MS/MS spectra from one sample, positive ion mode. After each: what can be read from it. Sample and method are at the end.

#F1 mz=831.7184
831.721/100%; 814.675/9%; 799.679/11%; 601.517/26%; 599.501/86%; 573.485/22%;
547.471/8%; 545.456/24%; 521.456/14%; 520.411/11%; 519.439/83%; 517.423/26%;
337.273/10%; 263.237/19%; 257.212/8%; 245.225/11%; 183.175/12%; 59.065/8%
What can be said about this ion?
No formula scored well. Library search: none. RT = 9.6 min

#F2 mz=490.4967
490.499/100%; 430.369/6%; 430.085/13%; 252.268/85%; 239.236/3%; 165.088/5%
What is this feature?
Tentative composition C33H64NO+. Estimated probability 0.59. RT = 9.6 min.
Peak assignments: 490.499 precursor | 252.268 C17H34N+

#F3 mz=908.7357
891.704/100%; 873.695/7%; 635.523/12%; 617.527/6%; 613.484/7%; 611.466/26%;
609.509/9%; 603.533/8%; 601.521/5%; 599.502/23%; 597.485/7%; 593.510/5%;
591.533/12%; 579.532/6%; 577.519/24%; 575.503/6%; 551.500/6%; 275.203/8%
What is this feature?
Tentative composition C57H98NO7+. This ion alone may not settle the call. Estimated probability 0.83. RT = 9.6 min.
Peak assignments: 891.704 C57H95O7+ (loss of NH3) | 873.695 C57H93O6+ (loss of H2O + NH3) | 635.523 C39H71O6+ | 617.527 C43H69O2+ | 613.484 C39H65O5+ | 611.466 C39H63O5+ | 609.509 C37H69O6+ | 603.533 C39H71O4+ | 601.521 C39H69O4+ | 599.502 C39H67O4+ | 597.485 C39H65O4+ | 591.533 C38H71O4+ | 577.519 C37H69O4+ | 575.503 C37H67O4+ | 275.203 C18H27O2+

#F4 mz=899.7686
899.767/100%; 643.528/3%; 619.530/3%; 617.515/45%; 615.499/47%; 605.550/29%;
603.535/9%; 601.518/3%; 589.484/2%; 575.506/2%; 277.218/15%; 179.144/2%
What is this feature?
Tentative composition C57H103O7+. RT = 9.7 min.
Peak assignments: 899.767 precursor | 643.528 C41H71O5+ | 619.530 C39H71O5+ | 617.515 C39H69O5+ | 615.499 C39H67O5+ | 605.550 C39H73O4+ | 603.535 C39H71O4+ | 601.518 C39H69O4+ | 277.218 C18H29O2+

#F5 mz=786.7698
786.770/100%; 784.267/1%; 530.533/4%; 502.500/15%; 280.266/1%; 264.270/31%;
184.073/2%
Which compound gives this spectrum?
Tentative composition C52H100NO3+. Estimated probability 0.65. RT = 9.8 min.
Structure candidates for C52H101NO4 [M+H-H2O]+, most likely first: CCCCCCCCCCCCCC=CC(O)C(COC(=O)CCCCCCCCCCCCCCCCC)NC(=O)CCCCCCCCCCCCCCC (14%) | CCCCCCCCCCCCCC=CC(O)C(COC(=O)CCCCCCCCCCCCCCC)NC(=O)CCCCCCCCCCCCCCCCC (7%) | not listed (79%)
Peak assignments: 786.770 precursor | 530.533 C36H68NO+ | 502.500 C34H64NO+ | 264.270 C18H34N+

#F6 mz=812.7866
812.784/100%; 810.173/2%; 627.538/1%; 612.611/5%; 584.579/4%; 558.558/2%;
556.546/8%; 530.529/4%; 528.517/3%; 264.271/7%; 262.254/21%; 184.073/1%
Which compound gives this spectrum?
Tentative composition C54H102NO3+. Estimated probability 0.64. RT = 9.8 min.
Peak assignments: 812.784 precursor | 612.611 C42H78NO+ | 584.579 C40H74NO+ | 558.558 C38H72NO+ | 556.546 C38H70NO+ | 530.529 C36H68NO+ | 528.517 C36H66NO+ | 264.271 C18H34N+ | 262.254 C18H32N+

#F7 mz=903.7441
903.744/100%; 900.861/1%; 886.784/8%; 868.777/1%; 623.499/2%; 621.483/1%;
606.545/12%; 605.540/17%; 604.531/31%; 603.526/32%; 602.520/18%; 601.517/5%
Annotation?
The ion is C57H100NaO6+. This ion alone may not settle the call. RT = 10.4 min

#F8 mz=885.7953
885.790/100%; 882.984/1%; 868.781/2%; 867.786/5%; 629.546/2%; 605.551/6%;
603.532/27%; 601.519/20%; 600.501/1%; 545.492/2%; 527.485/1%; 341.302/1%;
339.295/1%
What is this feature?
Tentative composition C57H105O6+. RT = 10.8 min.
Peak assignments: 885.790 precursor | 867.786 C57H103O5+ (loss of H2O) | 605.551 C39H73O4+ | 603.532 C39H71O4+ | 601.519 C39H69O4+ | 545.492 C36H65O3+

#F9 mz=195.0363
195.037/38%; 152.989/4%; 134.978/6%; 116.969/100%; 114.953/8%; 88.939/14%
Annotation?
Likely inorganic or metal-containing ion. Estimated probability 0.80. RT = 10.9 min

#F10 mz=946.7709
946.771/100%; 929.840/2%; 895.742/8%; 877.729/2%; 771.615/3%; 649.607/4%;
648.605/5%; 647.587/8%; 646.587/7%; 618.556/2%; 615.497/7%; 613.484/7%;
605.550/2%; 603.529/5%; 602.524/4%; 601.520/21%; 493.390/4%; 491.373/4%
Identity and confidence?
Tentative composition C57H104NO9+. A better scan would help confirm this. Estimated probability 0.78. RT = 10.9 min.
Peak assignments: 946.771 precursor | 771.615 C48H83O7+ | 646.587 C42H78O4+• | 615.497 C39H67O5+ | 613.484 C39H65O5+ | 605.550 C39H73O4+ | 601.520 C39H69O4+ | 493.390 C30H53O5+ | 491.373 C30H51O5+

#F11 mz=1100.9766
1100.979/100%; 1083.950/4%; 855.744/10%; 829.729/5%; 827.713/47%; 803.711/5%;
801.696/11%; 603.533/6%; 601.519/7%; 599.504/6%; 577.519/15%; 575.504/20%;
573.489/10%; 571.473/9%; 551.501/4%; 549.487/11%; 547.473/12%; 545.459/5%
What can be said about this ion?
Tentative composition C69H130NO8+. RT = 11.0 min

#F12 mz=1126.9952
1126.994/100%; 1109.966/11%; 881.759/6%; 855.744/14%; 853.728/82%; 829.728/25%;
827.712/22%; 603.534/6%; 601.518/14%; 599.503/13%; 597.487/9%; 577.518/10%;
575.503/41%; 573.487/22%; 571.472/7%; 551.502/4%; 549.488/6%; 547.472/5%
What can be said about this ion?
Tentative composition C71H132NO8+. Class: Glycerolipids. Estimated probability 0.67. RT = 11.0 min.
Peak assignments: 1126.994 precursor | 1109.966 C71H129O8+ (loss of NH3) | 881.759 C57H101O6+ | 855.744 C55H99O6+ | 853.728 C55H97O6+ | 829.728 C53H97O6+ | 827.712 C53H95O6+

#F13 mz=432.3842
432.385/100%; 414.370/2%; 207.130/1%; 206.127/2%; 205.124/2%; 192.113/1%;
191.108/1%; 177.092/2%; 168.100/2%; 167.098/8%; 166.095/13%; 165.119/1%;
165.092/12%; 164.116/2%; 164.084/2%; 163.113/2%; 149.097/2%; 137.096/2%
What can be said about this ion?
Tentative composition C28H50NO2+. This ion alone may not settle the call. RT = 11.0 min

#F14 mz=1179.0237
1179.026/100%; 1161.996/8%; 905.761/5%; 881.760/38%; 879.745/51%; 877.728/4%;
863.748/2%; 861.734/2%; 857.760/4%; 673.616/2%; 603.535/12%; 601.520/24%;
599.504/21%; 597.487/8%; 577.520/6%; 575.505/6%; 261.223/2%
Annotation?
Tentative composition C75H136NO8+. Estimated probability 0.66. RT = 11.0 min.
Structure candidates for C75H132O8 [M+NH4]+, most likely first: CCC=CCC=CCC=CCCCCCCCC(=O)OC(COC(=O)CCCCCCCC=CCC=CCCCCC)COC(=O)CCCCCC(CCCCCCCCCCC)OC(=O)CCCCCCCC=CCCCCCCCC (in silico) (11%) | not listed (89%)
Peak assignments: 1179.026 precursor | 1161.996 C75H133O8+ (loss of NH3) | 905.761 C59H101O6+ | 881.760 C57H101O6+ | 879.745 C57H99O6+ | 877.728 C57H97O6+ | 857.760 C55H101O6+

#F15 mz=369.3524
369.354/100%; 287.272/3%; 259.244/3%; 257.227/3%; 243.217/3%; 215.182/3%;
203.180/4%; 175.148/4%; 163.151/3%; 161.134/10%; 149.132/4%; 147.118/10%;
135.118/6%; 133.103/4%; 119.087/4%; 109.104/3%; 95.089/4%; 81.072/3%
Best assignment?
Tentative composition C27H45+. May be an in-source fragment. RT = 11.0 min

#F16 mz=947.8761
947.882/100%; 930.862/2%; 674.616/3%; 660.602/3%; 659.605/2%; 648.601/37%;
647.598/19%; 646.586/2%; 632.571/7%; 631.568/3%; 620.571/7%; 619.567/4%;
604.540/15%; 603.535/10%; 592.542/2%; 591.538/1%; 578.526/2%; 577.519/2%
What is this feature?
The ion is C59H115N2O6+. This ion alone may not settle the call. Estimated probability 0.98. RT = 11.1 min.
Peak assignments: 947.882 precursor | 631.568 C41H75O4+ | 591.538 C38H71O4+

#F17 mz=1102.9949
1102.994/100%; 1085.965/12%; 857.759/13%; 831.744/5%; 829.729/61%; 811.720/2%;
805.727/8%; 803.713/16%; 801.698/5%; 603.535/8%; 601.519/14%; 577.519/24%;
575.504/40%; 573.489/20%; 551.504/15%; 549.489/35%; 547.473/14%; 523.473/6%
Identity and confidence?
Tentative composition C69H132NO8+. RT = 11.1 min

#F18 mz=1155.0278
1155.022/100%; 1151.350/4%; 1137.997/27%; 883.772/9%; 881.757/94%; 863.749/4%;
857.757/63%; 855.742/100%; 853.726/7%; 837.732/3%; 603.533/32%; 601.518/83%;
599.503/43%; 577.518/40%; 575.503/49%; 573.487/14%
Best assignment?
Tentatively CCCCCC=CCC=CCCCCCCCC(=O)OCC(COC(=O)CCCCCCCC=CCC=CCCCCC)OC(=O)CCCCCC(CCCCCCCCCCC)OC(=O)CCCCCCCCCCCCCCC or a related isomer (C73H132O8, [M+NH4]+). Class: Glycerolipids. Estimated probability 0.53. RT = 11.1 min.
Structure candidates for C73H132O8 [M+NH4]+, most likely first: CCCCCC=CCC=CCCCCCCCC(=O)OCC(COC(=O)CCCCCCCC=CCC=CCCCCC)OC(=O)CCCCCCCC(CCCCCCCCC)OC(=O)CCCCCCCCCCCCCCC (22%) | CCCCCC=CCC=CCCCCCCCC(=O)OCC(COC(=O)CCCCCCCC=CCC=CCCCCC)OC(=O)CCCCCC(CCCCCCCCCCC)OC(=O)CCCCCCCCCCCCCCC (18%) | CCCCCC=CCC=CCCCCCCCC(=O)OCC(COC(=O)CCCCCCCC=CCC=CCCCCC)OC(=O)CCCC(CCCCCCCCCCCCC)OC(=O)CCCCCCCCCCCCCCC (13%) | not listed (47%)
Peak assignments: 1155.022 precursor | 1137.997 C73H133O8+ (loss of NH3) | 883.772 C57H103O6+ | 881.757 C57H101O6+ | 857.757 C55H101O6+ | 855.742 C55H99O6+ | 853.726 C55H97O6+

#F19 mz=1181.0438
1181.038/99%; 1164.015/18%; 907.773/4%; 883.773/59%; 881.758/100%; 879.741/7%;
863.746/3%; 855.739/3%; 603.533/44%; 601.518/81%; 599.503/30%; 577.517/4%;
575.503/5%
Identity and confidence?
Tentative composition C75H138NO8+. Class: Glycerolipids. Estimated probability 0.65. RT = 11.1 min.
Peak assignments: 1181.038 precursor | 1164.015 C75H135O8+ (loss of NH3) | 907.773 C59H103O6+ | 883.773 C57H103O6+ | 881.758 C57H101O6+ | 879.741 C57H99O6+

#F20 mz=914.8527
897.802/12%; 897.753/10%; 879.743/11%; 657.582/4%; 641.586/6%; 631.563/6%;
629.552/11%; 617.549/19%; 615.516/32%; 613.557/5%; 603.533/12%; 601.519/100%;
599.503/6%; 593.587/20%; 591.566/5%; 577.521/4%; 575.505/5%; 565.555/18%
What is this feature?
Tentative composition C59H112NO5+. RT = 11.1 min.
Peak assignments: 641.586 C43H77O3+ | 629.552 C41H73O4+ | 617.549 C40H73O4+ | 613.557 C41H73O3+ | 603.533 C39H71O4+ | 601.519 C39H69O4+ | 593.587 C39H77O3+ | 577.521 C37H69O4+ | 575.505 C37H67O4+ | 565.555 C37H73O3+

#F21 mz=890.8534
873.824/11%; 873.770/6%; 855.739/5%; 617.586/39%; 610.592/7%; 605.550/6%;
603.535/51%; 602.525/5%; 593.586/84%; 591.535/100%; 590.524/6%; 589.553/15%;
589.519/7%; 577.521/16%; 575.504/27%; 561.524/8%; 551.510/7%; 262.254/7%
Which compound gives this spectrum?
Tentative composition C57H112NO5+. RT = 11.2 min.
Peak assignments: 873.824 C57H109O5+ (loss of NH3) | 617.586 C41H77O3+ | 605.550 C39H73O4+ | 593.586 C39H77O3+ | 591.535 C38H71O4+ | 577.521 C37H69O4+ | 561.524 C37H69O3+ | 262.254 C18H32N+

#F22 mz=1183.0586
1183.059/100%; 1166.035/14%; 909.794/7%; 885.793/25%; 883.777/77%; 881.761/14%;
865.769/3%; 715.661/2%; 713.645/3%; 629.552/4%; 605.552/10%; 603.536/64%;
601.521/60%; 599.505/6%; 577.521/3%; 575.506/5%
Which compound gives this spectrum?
Ion C75H140NO8+, likely [M+NH4]+ of C75H136O8; structure open. RT = 11.3 min

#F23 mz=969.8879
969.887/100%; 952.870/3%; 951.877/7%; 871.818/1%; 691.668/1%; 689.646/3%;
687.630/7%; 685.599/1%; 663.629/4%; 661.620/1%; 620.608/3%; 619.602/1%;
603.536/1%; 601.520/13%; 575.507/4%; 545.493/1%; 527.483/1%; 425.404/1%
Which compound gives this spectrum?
Tentative composition C63H117O6+. RT = 11.4 min.
Peak assignments: 969.887 precursor | 951.877 C63H115O5+ (loss of H2O) | 871.818 C57H107O5+ (loss of C6H10O) | 689.646 C45H85O4+ | 687.630 C45H83O4+ | 663.629 C43H83O4+ | 619.602 C41H79O3+ | 603.536 C39H71O4+ | 601.520 C39H69O4+ | 575.507 C37H67O4+ | 545.493 C36H65O3+

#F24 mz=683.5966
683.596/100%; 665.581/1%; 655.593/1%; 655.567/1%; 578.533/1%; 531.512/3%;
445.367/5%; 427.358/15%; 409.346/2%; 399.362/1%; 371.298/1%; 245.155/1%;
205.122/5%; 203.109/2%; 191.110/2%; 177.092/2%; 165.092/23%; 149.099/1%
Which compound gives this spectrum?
Tentative composition C45H79O4+. Estimated probability 0.73. RT = 11.4 min.
Peak assignments: 683.596 precursor | 531.512 C36H67O2+ | 445.367 C29H49O3+ | 427.358 C29H47O2+ | 409.346 C29H45O+ | 399.362 C28H47O+ | 245.155 C16H21O2+ | 205.122 C13H17O2+ | 177.092 C11H13O2+

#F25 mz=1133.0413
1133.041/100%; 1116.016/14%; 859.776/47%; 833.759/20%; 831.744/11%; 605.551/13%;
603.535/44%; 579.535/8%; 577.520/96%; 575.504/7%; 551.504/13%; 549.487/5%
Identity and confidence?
The ion is C71H138NO8+. RT = 11.4 min

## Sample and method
Species named by the depositors: Homo sapiens/Rattus norvegicus
Study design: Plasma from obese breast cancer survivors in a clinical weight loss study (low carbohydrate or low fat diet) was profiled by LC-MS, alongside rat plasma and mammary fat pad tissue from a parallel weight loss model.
Method: QTOF positive mode
Data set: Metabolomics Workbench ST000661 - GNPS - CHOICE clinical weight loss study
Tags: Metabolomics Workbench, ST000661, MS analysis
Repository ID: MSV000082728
